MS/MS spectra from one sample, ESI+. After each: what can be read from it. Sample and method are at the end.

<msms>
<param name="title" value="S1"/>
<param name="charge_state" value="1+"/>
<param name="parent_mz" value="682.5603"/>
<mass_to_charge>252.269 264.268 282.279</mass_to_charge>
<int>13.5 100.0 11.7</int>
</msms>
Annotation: Likely the lipid HexCer 34:1;O2 (C40H77NO8, [M+H-H2O]+). Estimated probability 0.81. It comes off at 52.5 min.
Peak assignments: 282.279: C18H36NO+; 264.268: C18H34N+; 252.269: C17H34N+

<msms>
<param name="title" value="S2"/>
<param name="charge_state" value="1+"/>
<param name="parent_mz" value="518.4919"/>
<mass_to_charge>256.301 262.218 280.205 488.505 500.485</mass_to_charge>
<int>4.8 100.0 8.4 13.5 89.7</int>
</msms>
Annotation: Composition C34H64NO2+; not identified further. A better scan would help confirm this. It comes off at 53.4 min.

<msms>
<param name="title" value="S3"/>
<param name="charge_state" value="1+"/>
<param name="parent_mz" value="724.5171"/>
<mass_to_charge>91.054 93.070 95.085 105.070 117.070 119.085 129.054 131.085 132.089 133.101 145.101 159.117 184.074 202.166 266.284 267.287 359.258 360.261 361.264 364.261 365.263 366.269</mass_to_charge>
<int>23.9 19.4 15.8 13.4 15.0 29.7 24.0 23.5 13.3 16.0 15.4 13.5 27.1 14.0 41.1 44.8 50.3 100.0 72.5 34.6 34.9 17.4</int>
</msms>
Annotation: Best ion formula, uncertain: C41H73NO7P+. Likely class: Glycerophospholipids. What was isolated is the M+2 isotope of that ion. Estimated probability 0.89. It comes off at 53.5 min.

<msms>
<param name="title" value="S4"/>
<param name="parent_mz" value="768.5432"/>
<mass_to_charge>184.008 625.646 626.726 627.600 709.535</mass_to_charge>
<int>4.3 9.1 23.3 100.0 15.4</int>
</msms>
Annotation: Composition C43H77NO8P+; not identified further. What was isolated is the M+2 isotope of that ion. It comes off at 54.2 min.

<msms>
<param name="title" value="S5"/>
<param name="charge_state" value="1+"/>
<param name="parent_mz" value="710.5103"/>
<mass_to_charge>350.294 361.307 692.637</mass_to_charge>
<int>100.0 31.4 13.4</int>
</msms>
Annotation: Composition C40H73NO7P+; not identified further. A better scan would help confirm this. Estimated probability 0.98. It comes off at 53.9 min.

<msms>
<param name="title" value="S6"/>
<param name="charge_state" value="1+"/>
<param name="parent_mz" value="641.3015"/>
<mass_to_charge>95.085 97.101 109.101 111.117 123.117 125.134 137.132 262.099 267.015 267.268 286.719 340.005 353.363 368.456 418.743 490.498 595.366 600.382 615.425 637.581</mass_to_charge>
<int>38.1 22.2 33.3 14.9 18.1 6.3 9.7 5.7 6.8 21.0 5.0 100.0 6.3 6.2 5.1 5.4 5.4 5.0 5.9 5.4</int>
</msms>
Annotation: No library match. Formula: undetermined. Small ions: 137.132 C10H17+, 123.117 C9H15+, 111.117 C8H15+, 109.101 C8H13+, 97.101 C7H13+, 95.085 C7H11+. It comes off at 53.0 min.

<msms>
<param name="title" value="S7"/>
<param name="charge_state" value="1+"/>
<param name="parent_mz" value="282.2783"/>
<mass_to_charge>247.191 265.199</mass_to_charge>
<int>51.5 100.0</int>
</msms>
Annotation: Composition C18H36NO+; not identified further. A better scan would help confirm this. Some main peaks are unassigned, so the spectrum may be mixed. It comes off at 53.7 min.

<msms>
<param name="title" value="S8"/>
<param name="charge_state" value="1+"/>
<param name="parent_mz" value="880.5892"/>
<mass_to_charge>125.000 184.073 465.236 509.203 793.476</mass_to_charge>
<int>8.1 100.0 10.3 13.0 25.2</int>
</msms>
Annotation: Best ion formula, uncertain: C45H87NO13P+. A better scan would help confirm this. Estimated probability 0.70. It comes off at 50.5 min.
Peak assignments: 509.203: C21H36NO11P+•; 465.236: C24H35NO8+•; 184.073: C5H15NO4P+; 125.000: C2H6O4P+

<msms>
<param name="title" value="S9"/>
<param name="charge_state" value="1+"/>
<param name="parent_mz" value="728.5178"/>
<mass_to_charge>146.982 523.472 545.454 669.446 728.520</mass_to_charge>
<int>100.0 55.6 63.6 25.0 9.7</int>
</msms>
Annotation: Ion C38H76NNaO8P+, likely [M+Na]+ of C38H76NO8P; structure open. Estimated probability 0.90. It comes off at 52.0 min.
Peak assignments: 728.520: C38H76NNaO8P+ precursor; 669.446: C35H67NaO8P+ loss of C3H9N; 523.472: C33H63O4+; 146.982: C2H5NaO4P+

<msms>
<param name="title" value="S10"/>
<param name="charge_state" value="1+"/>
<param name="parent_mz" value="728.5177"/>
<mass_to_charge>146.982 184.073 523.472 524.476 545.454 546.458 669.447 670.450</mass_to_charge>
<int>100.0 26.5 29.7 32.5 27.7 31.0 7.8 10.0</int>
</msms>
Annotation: Ion C38H76NNaO8P+, likely [M+Na]+ of C38H76NO8P; structure open. Estimated probability 0.86. It comes off at 51.8 min.
Peak assignments: 669.447: C35H67NaO8P+ loss of C3H9N; 523.472: C33H63O4+; 146.982: C2H5NaO4P+

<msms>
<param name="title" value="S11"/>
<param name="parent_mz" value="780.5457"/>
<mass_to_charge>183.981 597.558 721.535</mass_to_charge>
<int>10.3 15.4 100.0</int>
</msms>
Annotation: Best ion formula, uncertain: C42H80NNaO8P+. A better scan would help confirm this. Estimated probability 0.63. It comes off at 54.2 min.

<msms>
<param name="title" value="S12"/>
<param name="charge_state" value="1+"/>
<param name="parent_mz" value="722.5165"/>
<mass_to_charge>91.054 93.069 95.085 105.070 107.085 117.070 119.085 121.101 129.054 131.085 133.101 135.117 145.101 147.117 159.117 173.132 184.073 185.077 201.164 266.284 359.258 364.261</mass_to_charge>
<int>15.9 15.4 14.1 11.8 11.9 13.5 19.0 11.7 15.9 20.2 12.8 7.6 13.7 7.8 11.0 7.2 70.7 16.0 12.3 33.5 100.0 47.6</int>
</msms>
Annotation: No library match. Formula: undetermined. Small ions: 173.132 C13H17+, 159.117 C12H15+, 147.117 C11H15+, 145.101 C11H13+, 135.117 C10H15+, 133.101 C10H13+, 131.085 C10H11+, 129.054 C6H9O3+, 121.101 C9H13+, 119.085 C9H11+, 117.070 C9H9+, 107.085 C8H11+, 105.070 C8H9+, 95.085 C7H11+, 93.069 C7H9+, 91.054 C7H7+. Possible markers: 91.054 (benzyl or tropylium). It comes off at 53.3 min.

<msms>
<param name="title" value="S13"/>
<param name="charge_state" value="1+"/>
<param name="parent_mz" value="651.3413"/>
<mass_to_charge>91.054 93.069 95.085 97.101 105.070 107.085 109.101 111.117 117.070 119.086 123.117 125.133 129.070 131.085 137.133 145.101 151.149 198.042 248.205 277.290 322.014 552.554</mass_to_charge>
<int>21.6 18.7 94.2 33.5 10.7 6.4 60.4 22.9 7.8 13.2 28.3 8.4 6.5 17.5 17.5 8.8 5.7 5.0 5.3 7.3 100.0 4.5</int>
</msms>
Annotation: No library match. Formula candidates: C40H47N2O6+ (score 0.13, explains 95%). Small ions: 145.101 C11H13+, 137.133 C10H17+, 131.085 C10H11+, 129.070 C10H9+, 125.133 C9H17+, 123.117 C9H15+, 119.086 C9H11+, 117.070 C9H9+, 111.117 C8H15+, 109.101 C8H13+, 107.085 C8H11+, 105.070 C8H9+, 97.101 C7H13+, 95.085 C7H11+, 93.069 C7H9+, 91.054 C7H7+. Possible markers: 91.054 (benzyl or tropylium). It comes off at 51.8 min.

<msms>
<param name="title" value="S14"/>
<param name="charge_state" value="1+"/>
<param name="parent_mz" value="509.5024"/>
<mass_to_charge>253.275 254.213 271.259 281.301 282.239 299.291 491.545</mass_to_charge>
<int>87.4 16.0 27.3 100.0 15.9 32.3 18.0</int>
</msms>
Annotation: Composition C32H65N2O2+; not identified further. A better scan would help confirm this. Some main peaks are unassigned, so the spectrum may be mixed. It comes off at 54.4 min.

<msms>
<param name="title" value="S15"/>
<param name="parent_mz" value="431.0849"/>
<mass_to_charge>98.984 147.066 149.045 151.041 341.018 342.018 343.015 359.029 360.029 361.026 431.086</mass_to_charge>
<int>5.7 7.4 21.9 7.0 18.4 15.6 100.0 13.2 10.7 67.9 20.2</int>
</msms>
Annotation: Likely metal adduct ion. Estimated probability 0.54. It comes off at 50.4 min.

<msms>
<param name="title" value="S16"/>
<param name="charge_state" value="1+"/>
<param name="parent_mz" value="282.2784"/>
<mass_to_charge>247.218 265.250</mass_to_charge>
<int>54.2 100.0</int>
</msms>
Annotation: Best ion formula, uncertain: C18H36NO+. It comes off at 50.4 min.

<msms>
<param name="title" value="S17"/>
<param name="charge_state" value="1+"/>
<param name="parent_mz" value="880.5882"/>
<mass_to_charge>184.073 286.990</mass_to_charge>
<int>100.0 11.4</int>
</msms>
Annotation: Best ion formula, uncertain: C45H87NO13P+. Estimated probability 0.59. It comes off at 49.5 min.
Peak assignments: 286.990: C9H5NO10+•; 184.073: C5H15NO4P+

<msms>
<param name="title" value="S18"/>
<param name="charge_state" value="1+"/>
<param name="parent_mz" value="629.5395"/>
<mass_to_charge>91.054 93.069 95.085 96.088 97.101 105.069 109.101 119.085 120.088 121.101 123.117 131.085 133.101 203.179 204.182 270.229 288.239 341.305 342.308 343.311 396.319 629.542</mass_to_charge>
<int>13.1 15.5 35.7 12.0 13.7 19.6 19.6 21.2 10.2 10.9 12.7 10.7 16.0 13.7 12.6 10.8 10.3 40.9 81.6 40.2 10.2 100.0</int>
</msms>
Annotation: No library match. Formula: undetermined. Small ions: 133.101 C10H13+, 131.085 C10H11+, 123.117 C9H15+, 121.101 C9H13+, 119.085 C9H11+, 109.101 C8H13+, 105.069 C8H9+, 97.101 C7H13+, 95.085 C7H11+, 93.069 C7H9+, 91.054 C7H7+. Possible markers: 91.054 (benzyl or tropylium). It comes off at 50.0 min.

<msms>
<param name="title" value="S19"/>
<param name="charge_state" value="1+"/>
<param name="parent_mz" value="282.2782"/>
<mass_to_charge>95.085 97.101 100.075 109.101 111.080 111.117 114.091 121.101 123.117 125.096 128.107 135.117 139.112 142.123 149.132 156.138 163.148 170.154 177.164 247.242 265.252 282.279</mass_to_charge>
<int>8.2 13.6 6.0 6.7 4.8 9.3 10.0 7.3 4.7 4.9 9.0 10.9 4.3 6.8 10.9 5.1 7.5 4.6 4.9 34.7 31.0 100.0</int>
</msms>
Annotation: A weak lead: FA 18:1 amide, C18H35NO, [M+H]+. Estimated probability 0.61. It comes off at 51.5 min.
Peak assignments: 282.279: C18H36NO+ precursor; 265.252: C18H33O+ loss of NH3; 247.242: C18H31+ loss of H2O + NH3; 170.154: C10H20NO+; 156.138: C9H18NO+; 149.132: C11H17+; 142.123: C8H16NO+; 139.112: C9H15O+; 135.117: C10H15+; 128.107: C7H14NO+; 125.096: C8H13O+; 123.117: C9H15+; 121.101: C9H13+; 114.091: C6H12NO+; 111.117: C8H15+; 111.080: C7H11O+; 109.101: C8H13+; 100.075: C5H10NO+; 97.101: C7H13+; 95.085: C7H11+

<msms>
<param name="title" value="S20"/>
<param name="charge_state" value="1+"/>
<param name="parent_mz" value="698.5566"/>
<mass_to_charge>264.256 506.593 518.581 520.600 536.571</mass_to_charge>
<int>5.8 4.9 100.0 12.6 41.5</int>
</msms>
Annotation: Likely inorganic or metal-containing ion. Estimated probability 0.80. It comes off at 51.2 min.

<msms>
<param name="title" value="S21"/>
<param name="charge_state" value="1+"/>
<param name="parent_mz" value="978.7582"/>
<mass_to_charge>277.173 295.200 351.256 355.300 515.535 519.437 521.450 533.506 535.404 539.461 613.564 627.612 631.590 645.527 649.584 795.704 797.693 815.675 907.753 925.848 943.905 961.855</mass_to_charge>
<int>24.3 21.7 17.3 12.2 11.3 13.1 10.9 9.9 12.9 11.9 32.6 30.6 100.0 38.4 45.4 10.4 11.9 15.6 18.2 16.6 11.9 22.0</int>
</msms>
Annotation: Best ion formula, uncertain: C57H104NO11+. A better scan would help confirm this. Estimated probability 0.75. It comes off at 49.6 min.
Peak assignments: 815.675: C51H91O7+; 795.704: C49H95O7+; 645.527: C37H73O8+; 631.590: C41H77NO3+•; 355.300: C25H39O+; 351.256: C24H33NO+•

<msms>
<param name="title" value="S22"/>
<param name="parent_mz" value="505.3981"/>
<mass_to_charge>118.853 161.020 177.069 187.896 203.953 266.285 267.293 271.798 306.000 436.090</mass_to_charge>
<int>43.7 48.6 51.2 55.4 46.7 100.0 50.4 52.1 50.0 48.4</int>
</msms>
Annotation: Best ion formula, uncertain: C30H53N2O4+. A better scan would help confirm this. It comes off at 53.8 min.

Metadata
Organism: Homo sapiens
Instrument: LTQ Orbitrap Velos
Method: lipidomics, positive mode
Time: 3 hours
Material: Calu-3 2B4 cells
Treatment: MERS-CoV expressing RFP infection
Project: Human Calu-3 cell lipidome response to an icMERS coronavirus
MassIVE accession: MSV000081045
